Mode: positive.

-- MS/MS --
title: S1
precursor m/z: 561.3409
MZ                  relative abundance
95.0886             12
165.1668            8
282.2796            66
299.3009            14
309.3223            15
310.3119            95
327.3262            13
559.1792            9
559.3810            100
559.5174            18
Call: No annotation. It comes off at 559 s.

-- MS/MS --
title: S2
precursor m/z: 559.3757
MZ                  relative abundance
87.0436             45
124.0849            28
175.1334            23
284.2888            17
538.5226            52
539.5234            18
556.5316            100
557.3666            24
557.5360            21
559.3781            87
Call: Small ions: 87.0436 C4H7O2+. It comes off at 561 s.

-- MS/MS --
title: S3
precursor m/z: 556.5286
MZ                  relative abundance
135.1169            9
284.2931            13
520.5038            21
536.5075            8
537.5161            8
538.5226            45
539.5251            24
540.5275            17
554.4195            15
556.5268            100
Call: Ion formula probably C34H70NO4+. It comes off at 563 s.

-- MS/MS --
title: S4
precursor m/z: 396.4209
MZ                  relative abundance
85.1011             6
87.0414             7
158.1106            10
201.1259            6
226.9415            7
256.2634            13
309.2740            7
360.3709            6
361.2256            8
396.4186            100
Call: Ion formula probably C26H54NO+. This scan alone may not settle the call. It comes off at 563 s.

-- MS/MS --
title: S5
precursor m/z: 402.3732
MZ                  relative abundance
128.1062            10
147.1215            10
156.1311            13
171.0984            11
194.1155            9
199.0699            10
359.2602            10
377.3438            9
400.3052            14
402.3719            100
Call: Ion formula probably C27H48NO+. This scan alone may not settle the call. It comes off at 566 s.

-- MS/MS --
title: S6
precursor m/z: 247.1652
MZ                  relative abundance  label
116.0778            10
123.0955            13
124.0464            5
124.0868            100                 C6H10N3+
125.0827            12                  C5H9N4+
151.1451            7
162.9099            8
166.1137            7
207.1380            11
Call: Ion formula probably C12H19N6+. This scan alone may not settle the call. It comes off at 573 s.

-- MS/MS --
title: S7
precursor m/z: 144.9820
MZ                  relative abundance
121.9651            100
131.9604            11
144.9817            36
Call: Likely inorganic or metal-containing ion. It comes off at 576 s.

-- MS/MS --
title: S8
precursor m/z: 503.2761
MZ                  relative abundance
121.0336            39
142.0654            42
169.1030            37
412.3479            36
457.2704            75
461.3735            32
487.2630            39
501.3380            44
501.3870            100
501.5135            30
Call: Precursor loses CH2O2 to 457.2704. Small ions: 142.0654 C10H8N+. It comes off at 578 s.

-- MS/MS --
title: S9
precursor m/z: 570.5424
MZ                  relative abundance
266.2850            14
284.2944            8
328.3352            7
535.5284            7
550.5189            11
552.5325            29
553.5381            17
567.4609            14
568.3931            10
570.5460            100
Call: Ion formula C35H72NO4+; adduct and structure open. This scan alone may not settle the call. It comes off at 579 s.

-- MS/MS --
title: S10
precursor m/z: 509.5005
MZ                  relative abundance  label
226.2166            5                   C14H28NO+
227.2199            5
253.2654            8
254.2486            40                  C16H32NO+
255.2513            8
271.2756            20                  C16H35N2O+
282.2793            40                  C18H36NO+
283.2791            11
299.3080            15
509.5061            100                 C32H65N2O2+ (precursor)
Call: Tentatively N-[2-(tetradecanoylamino)ethyl]hexadecanamide, CCCCCCCCCCCCCCCC(=O)NCCNC(=O)CCCCCCCCCCCCC or a related isomer (C32H64N2O2, [M+H]+). It comes off at 583 s.
Chance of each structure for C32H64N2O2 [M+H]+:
- N-[2-(tetradecanoylamino)ethyl]hexadecanamide, CCCCCCCCCCCCCCCC(=O)NCCNC(=O)CCCCCCCCCCCCC 0.70
- none of these 0.30

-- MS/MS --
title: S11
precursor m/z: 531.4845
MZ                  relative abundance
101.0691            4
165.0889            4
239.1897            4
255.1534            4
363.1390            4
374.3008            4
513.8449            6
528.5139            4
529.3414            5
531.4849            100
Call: Ion formula probably C32H64N2NaO2+. This ion alone may not settle the call. It comes off at 583 s.

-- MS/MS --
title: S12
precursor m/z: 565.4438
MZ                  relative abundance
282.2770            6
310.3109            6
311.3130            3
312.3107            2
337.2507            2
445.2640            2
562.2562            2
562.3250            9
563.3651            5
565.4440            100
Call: Ion formula probably C32H62NaO6+. This ion alone may not settle the call. It comes off at 585 s.

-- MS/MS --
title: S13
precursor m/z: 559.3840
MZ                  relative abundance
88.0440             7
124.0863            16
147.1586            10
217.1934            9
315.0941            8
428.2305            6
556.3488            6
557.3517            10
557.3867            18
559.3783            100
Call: Small ions: 124.0863 C6H10N3+. It comes off at 591 s.

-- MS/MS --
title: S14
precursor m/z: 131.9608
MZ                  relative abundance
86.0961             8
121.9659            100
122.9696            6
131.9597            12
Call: Likely inorganic or metal-containing ion. It comes off at 596 s.

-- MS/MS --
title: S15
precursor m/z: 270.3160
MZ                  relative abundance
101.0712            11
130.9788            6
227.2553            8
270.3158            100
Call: Ion formula probably C18H40N+. It comes off at 600 s.

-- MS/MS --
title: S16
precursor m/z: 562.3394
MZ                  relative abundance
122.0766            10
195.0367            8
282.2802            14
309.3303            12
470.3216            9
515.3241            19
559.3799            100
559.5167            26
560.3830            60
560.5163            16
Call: Ion formula probably C32H44N5O4+. It comes off at 603 s.

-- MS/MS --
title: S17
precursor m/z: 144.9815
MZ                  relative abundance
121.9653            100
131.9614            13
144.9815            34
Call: Likely inorganic or metal-containing ion. It comes off at 611 s.

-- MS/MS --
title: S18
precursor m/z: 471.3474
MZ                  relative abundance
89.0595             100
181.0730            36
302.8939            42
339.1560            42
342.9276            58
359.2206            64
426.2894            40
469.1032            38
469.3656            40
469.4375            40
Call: Ion formula probably C30H47O4+. It comes off at 616 s.

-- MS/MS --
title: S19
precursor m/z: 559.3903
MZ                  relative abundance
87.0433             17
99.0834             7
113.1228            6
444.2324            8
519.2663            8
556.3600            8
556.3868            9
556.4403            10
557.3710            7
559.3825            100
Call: Small ions: 87.0433 C4H7O2+. It comes off at 623 s.

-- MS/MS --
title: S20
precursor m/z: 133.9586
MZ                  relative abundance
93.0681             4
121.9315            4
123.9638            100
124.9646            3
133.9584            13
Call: Likely inorganic or metal-containing ion. It comes off at 624 s.

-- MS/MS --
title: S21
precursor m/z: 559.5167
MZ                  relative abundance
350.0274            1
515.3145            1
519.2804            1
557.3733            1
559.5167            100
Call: Ion formula probably C34H68N2NaO2+. This ion alone may not settle the call. It comes off at 628 s.

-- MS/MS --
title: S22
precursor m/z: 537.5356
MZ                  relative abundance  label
281.2962            21                  C18H37N2+
282.2792            100                 C18H36NO+
283.2823            21
284.2847            4
299.3050            20                  C18H39N2O+
300.3058            4
537.5355            45                  C34H69N2O2+ (precursor)
Call: C34H69N2O2+; most likely C34H68N2O2 as [M+H]+. No structure assigned. This scan alone may not settle the call. It comes off at 628 s.
Chance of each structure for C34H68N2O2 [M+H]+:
- N-[2-(hexadecanoylamino)ethyl]hexadecanamide, CCCCCCCCCCCCCCCC(=O)NCCNC(=O)CCCCCCCCCCCCCCC 0.45
- none of these 0.55

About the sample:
Source: Homo sapiens
Mass spectrometer: maXis impact HD
Study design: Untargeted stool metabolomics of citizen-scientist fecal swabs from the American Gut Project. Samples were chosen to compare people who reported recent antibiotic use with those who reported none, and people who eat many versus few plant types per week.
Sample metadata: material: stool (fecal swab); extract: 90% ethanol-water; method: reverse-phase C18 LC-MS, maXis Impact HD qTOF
Study: American Gut Phase 1 - Metabolomics
MassIVE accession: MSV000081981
